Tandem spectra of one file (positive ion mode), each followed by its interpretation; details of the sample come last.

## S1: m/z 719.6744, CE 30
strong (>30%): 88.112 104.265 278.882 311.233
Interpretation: Tentative composition C46H88NO4+. What was isolated is the M+1 isotope of that ion. Elutes at 1204 s.

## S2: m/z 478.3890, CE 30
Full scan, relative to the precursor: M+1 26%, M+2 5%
strong (>30%): 88.112 [C5H14N+]
Interpretation: The ion is C29H52NO4+. Elutes at 1203 s.

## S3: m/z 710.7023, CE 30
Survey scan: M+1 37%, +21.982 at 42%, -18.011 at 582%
strong (>30%): 88.112 [C5H14N+] 692.689 [C45H90NO3+]
medium (5-30%): 107.117 117.408
Interpretation: Tentatively the lipid Cer 45:0;O3 (C45H91NO4, [M+H]+). Elutes at 1202 s.

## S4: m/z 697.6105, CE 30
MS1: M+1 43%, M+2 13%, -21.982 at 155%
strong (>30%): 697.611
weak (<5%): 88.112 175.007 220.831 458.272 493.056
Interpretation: Tentative composition C44H82NaO4+. Another ion of the same compound would help confirm this. Elutes at 1203 s.

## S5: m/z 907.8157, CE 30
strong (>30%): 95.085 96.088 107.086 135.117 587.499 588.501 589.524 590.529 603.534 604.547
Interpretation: The ion is C56H108NO7+. What was isolated is the M+1 isotope of that ion. The spectrum may be mixed. Elutes at 1205 s.

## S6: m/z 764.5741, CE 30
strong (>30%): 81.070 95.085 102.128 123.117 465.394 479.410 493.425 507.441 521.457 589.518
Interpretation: Small ions: 123.117 C9H15+, 102.128 C6H16N+, 95.085 C7H11+, 81.070 C6H9+. No formula scored well. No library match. The spectrum may be mixed. Elutes at 1200 s.

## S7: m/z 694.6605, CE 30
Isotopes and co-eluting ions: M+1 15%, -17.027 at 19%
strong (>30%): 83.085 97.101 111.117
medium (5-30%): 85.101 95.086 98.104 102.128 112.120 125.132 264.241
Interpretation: Small ions: 125.132 C9H17+, 111.117 C8H15+, 102.128 C6H16N+, 97.101 C7H13+, 85.101 C6H13+, 83.085 C6H11+. Formula candidates: C46H84N3O+ (71% of fragment height). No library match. Elutes at 1203 s.

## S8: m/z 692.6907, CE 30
strong (>30%): 83.085 [C6H11+] 97.101 [C7H13+] 111.117 [C8H15+] 125.132 [C9H17+]
medium (5-30%): 81.070 [C6H9+] 85.101 [C6H13+] 95.085 [C7H11+] 109.101 [C8H13+] 245.226 [C18H29+] 263.237 [C18H31O+]
Interpretation: Likely formula C45H86O3 ([M+NH4]+, ion C45H90NO3+). The spectrum may be mixed. Elutes at 1203 s.

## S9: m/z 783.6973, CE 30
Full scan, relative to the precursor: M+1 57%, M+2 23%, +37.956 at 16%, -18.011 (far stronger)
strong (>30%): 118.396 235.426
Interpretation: Tentative composition C50H91N2O4+. Another ion of the same compound would help confirm this. Elutes at 1201 s.

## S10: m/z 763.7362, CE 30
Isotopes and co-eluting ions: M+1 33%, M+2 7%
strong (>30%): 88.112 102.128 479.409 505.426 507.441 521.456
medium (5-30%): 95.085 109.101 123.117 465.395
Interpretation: Small ions: 123.117 C9H15+, 109.101 C8H13+, 102.128 C6H16N+, 95.085 C7H11+, 88.112 C5H14N+. No formula scored well. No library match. Elutes at 1202 s.

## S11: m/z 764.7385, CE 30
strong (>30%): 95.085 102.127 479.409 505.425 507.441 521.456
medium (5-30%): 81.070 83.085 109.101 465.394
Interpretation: Small ions: 109.101 C8H13+, 102.127 C6H16N+, 95.085 C7H11+, 83.085 C6H11+, 81.070 C6H9+. No formula scored well. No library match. The spectrum may be mixed. Elutes at 1203 s.

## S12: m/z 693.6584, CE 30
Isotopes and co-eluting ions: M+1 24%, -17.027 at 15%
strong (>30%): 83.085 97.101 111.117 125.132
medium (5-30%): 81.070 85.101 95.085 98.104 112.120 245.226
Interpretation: Tentative composition C44H86NO4+. What was isolated is the M+1 isotope of that ion. Elutes at 1202 s.

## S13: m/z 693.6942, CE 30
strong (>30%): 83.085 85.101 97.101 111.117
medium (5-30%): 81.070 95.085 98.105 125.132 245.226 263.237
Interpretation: Likely formula C45H86O3 ([M+NH4]+, ion C45H90NO3+). What was isolated is the M+1 isotope of that ion. The spectrum may be mixed. Elutes at 1203 s.

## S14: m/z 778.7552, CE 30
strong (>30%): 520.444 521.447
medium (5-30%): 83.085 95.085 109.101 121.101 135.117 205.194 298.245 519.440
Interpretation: Small ions: 135.117 C10H15+, 121.101 C9H13+, 109.101 C8H13+, 95.085 C7H11+, 83.085 C6H11+. No formula scored well. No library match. The spectrum may be mixed. Elutes at 1204 s.

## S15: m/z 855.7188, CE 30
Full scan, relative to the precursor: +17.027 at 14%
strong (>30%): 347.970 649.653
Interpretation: Tentative composition C53H95N2O6+. Another ion of the same compound would help confirm this. Much of the strong signal is not assigned to this ion. Elutes at 1201 s.

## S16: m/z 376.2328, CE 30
strong (>30%): 88.112 [C5H14N+]
medium (5-30%): 74.097 [C4H12N+] 77.027 [C5H3N+•] 245.273
Interpretation: Tentative composition C18H34NO7+. This scan alone may not settle the call. The spectrum may be mixed. Elutes at 1205 s.

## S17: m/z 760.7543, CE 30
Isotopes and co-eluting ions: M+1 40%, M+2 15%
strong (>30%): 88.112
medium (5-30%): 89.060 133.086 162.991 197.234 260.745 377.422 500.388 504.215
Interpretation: Small ions: 133.086 C6H13O3+, 89.060 C4H9O2+, 88.112 C5H14N+. No formula scored well. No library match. Elutes at 1204 s.

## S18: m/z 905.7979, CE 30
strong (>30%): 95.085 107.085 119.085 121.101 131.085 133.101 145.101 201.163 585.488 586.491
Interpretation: The ion is C56H106NO7+. Class: Glycerolipids. What was isolated is the M+1 isotope of that ion. The spectrum may be mixed. Elutes at 1207 s.

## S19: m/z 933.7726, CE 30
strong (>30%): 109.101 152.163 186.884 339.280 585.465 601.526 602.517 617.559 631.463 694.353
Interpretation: Tentative composition C60H102NO6+. What was isolated is the M+1 isotope of that ion. The spectrum may be mixed. Elutes at 1202 s.

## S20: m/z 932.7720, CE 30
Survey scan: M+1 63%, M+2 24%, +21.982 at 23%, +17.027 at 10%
strong (>30%): 109.101 [C8H13+] 121.102 [C9H13+] 123.117 [C9H15+] 347.138 601.522 [C42H67NO+•] 608.312 613.503 615.538 [C43H69NO+•] 617.553 [C43H71NO+•] 912.199
Interpretation: Tentative composition C60H102NO6+. This scan alone may not settle the call. Elutes at 1202 s.

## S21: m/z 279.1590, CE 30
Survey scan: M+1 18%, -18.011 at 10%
strong (>30%): 149.023 [C8H5O3+]
medium (5-30%): 63.531 68.927 79.229 87.235 96.571
Interpretation: The ion is C16H23O4+. Class: Benzene and substituted derivatives. This scan alone may not settle the call. Elutes at 1206 s.
Ranked candidates for C16H22O4 [M+H]+: Dibutyl phthalate, CCCCOC(=O)c1ccccc1C(=O)OCCCC (23%); Octyl hydrogen phthalate, CCCCCCCCOC(=O)c1ccccc1C(=O)O (5%); Diisobutyl phthalate, CC(C)COC(=O)c1ccccc1C(=O)OCC(C)C (4%); something else (68%)

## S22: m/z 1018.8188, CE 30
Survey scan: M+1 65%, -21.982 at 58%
strong (>30%): 310.310 [C20H40NO+]
medium (5-30%): 121.101 [C9H13+] 135.117 [C10H15+] 307.299 [C21H39O+] 311.987 430.272 [C22H41NO5P+] 560.575 [C38H74NO+] 611.544 658.554 [C38H77NO5P+] 852.945
Interpretation: Tentatively CCC=CCC=CCC=CCC=CCCCCCCC(=O)OC(COCCCCCCCCCCCCC=CCCCC)COP(=O)(O)OCCNC(=O)CCCCCCCCCCCCCCCCC or a related isomer (C61H112NO8P, [M+H]+). This scan alone may not settle the call. Elutes at 1206 s.
Ranked candidates for C61H112NO8P [M+H]+: CCC=CCC=CCC=CCC=CCCCCCCC(=O)OC(COCCCCCCCCCCCCC=CCCCC)COP(=O)(O)OCCNC(=O)CCCCCCCCCCCCCCCCC (10%); CCC=CCC=CCC=CCC=CCC=CCCCCCCCCCCCCCCCCCCCCCC(=O)OCC(O)COP(=O)(O)OCCNC(=O)CCCCCCCCCCCCCCCCC (4%); CCC=CCC=CCC=CCC=CCC=CCCCCCC(=O)OC(COCCCCCCCCCCCCCCCC)COP(=O)(O)OCCNC(=O)CCCCCCCCCCCCCCCCC (3%); something else (83%)

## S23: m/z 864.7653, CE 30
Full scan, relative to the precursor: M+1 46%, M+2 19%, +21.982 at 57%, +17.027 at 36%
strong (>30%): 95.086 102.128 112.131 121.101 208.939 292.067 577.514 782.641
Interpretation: The ion is C53H102NO7+. This scan alone may not settle the call. Elutes at 1205 s.

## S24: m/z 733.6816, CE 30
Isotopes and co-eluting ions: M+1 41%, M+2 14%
strong (>30%): 88.112 [C5H14N+]
medium (5-30%): 117.718 119.954 176.733 334.609
Interpretation: Tentative composition C46H89N2O4+. Another ion of the same compound would help confirm this. Elutes at 1203 s.

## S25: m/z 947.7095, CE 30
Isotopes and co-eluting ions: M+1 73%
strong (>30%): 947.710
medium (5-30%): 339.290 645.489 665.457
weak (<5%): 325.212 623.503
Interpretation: The ion is C61H96NaO6+. Elutes at 1206 s.

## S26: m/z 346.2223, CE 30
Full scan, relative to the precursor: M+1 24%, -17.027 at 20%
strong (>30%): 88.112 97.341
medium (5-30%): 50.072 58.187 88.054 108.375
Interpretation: Tentative composition C17H32NO6+. This scan alone may not settle the call. Much of the strong signal is not assigned to this ion. Elutes at 1207 s.

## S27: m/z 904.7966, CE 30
strong (>30%): 95.085 [C7H11+] 119.085 [C9H11+] 121.101 [C9H13+] 131.085 [C10H11+] 135.117 [C10H15+] 201.163 [C15H21+] 585.488
medium (5-30%): 107.085 [C8H11+] 109.101 [C8H13+] 117.070 [C9H9+]
Interpretation: The ion is C56H106NO7+. Class: Glycerolipids. This scan alone may not settle the call. The spectrum may be mixed. Elutes at 1205 s.

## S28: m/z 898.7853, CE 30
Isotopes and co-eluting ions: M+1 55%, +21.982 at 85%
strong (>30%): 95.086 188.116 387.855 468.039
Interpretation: The ion is C57H104NO6+. This scan alone may not settle the call. Elutes at 1205 s.

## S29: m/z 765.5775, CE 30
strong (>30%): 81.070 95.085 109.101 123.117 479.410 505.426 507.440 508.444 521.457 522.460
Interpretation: Small ions: 123.117 C9H15+, 109.101 C8H13+, 95.085 C7H11+, 81.070 C6H9+. No formula scored well. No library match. The spectrum may be mixed. Elutes at 1202 s.

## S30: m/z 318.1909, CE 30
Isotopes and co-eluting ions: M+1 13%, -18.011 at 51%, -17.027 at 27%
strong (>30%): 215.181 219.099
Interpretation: Tentative composition C15H28NO6+. This scan alone may not settle the call. Much of the strong signal is not assigned to this ion. Elutes at 1201 s.

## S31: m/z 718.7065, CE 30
strong (>30%): 89.059 96.089 97.102 [C7H13+] 102.127 [C6H16N+] 111.117 [C8H15+] 123.117 [C9H15+] 305.827 307.263 [C20H35O2+]
Interpretation: Tentative composition C47H92NO3+. Another ion of the same compound would help confirm this. The spectrum may be mixed. Elutes at 1205 s.

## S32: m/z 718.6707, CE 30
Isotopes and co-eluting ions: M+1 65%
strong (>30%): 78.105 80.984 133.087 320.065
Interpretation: The ion is C46H88NO4+. This scan alone may not settle the call. Much of the strong signal is not assigned to this ion. Elutes at 1203 s.

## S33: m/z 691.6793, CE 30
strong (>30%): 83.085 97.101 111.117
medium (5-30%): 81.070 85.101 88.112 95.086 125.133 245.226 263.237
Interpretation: Small ions: 111.117 C8H15+, 97.101 C7H13+, 95.086 C7H11+, 88.112 C5H14N+, 85.101 C6H13+, 83.085 C6H11+, 81.070 C6H9+. No formula scored well. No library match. Elutes at 1203 s.

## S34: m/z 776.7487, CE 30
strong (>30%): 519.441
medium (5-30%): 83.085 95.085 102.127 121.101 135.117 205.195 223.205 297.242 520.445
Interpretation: Small ions: 135.117 C10H15+, 121.101 C9H13+, 102.127 C6H16N+, 95.085 C7H11+, 83.085 C6H11+. No formula scored well. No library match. The spectrum may be mixed. Elutes at 1203 s.

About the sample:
Source: Caenorhabditis elegans
Acquired on: Thermo Orbitrap ID-X Tribrid
Study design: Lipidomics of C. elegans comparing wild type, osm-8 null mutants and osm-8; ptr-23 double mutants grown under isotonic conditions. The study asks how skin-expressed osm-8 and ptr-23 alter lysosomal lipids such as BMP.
Sample: material: whole worms (day 1 adults); medium: NGM plates with OP50, 51 mM NaCl; genotype: osm-8(dr170) ptr-23(dr180) double mutant; time: day 1 adult; method: positive mode lipidomics, C18
Title: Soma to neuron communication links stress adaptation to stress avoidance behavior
